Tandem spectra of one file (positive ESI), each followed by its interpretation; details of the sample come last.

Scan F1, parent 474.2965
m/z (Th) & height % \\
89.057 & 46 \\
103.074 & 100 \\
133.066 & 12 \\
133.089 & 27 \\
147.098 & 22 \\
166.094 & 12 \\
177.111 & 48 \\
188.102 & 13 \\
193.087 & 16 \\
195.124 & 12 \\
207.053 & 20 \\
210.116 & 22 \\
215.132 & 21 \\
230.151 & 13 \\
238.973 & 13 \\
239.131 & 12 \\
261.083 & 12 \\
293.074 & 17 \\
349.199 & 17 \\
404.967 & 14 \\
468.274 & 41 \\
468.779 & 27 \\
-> Tentative composition C20H44NO11+. This ion alone may not settle the call. tR 3.6 min.
Peak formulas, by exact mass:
103.074 C5H11O2+
133.066 C9H9O+
177.111 C8H17O4+
193.087 C11H13O3+
195.124 C8H19O5+
261.083 C7H17O10+

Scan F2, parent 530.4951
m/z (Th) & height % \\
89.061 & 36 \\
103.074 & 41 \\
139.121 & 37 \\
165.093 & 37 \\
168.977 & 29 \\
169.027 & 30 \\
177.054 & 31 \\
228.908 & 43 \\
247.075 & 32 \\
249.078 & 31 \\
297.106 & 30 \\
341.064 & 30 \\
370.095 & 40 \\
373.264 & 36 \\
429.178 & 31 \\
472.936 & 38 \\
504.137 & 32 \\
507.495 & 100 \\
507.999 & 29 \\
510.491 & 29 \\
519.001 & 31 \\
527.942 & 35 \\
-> Mass differences fit HF to 510.491. Fragments with one fitting formula: 89.061 C4H9O2+. Often a marker: 89.061 (polyethylene glycol unit); isomers are possible. No confident formula. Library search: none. tR 3.7 min.

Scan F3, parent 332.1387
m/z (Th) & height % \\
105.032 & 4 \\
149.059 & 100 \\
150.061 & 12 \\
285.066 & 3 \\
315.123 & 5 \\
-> Candidate ion formulas, none certain: C18H23NO3P+, score 0.11. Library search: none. tR 5.4 min.

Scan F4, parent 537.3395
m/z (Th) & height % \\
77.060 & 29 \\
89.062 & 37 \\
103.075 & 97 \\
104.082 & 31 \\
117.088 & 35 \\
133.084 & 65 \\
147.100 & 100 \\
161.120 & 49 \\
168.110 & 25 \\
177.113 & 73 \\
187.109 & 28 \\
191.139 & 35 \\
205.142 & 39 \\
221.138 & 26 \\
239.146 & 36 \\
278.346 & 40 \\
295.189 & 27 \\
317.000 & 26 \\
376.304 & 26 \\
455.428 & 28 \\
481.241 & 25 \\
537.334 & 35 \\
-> Fragments with one fitting formula: 104.082 C3H10N3O+, 89.062 C4H9O2+, 77.060 C3H9O2+. Often a marker: 89.062 (polyethylene glycol unit); isomers are possible. No confident formula. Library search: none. tR 4.9 min.

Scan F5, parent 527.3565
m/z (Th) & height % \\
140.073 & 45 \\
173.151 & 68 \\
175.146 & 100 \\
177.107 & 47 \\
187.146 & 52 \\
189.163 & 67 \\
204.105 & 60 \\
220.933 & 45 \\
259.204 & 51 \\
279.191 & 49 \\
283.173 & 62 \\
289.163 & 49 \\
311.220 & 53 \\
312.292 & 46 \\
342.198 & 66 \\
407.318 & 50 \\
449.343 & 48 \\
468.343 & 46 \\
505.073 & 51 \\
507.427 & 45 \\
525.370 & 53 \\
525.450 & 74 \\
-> Fragments with one fitting formula: 140.073 C7H10NO2+. No confident formula. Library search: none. tR 7.9 min.

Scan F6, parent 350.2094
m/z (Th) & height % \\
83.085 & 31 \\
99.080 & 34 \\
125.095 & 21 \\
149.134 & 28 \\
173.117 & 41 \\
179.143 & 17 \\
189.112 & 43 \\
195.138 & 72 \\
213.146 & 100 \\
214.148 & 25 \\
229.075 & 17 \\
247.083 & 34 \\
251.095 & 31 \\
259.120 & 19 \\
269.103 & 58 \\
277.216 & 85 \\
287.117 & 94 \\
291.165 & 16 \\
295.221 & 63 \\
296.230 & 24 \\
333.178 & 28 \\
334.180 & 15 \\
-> Fragments with one fitting formula: 149.134 C11H17+, 83.085 C6H11+. No confident formula. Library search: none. tR 4.2 min.

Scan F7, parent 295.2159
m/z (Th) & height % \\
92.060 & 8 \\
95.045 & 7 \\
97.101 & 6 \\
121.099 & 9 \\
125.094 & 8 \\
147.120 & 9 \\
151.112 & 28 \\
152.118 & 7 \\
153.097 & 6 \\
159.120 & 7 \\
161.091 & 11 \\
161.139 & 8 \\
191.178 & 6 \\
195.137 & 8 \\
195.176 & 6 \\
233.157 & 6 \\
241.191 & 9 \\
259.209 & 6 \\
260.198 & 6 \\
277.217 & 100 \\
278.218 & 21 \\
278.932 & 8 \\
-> Fragments with one fitting formula: 161.139 C6H17N4O+, 97.101 C7H13+. No confident formula. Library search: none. tR 6.1 min.

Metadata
Source: Homo sapiens
Instrument: maXis
Extract: ethanol-water 1:1
Method: C18 reverse phase, ESI positive, maXis
Clinical group: healthy
Material: facial skin swab
Data set: Shiseido skin samples
Keywords: skin, beauty products
Repository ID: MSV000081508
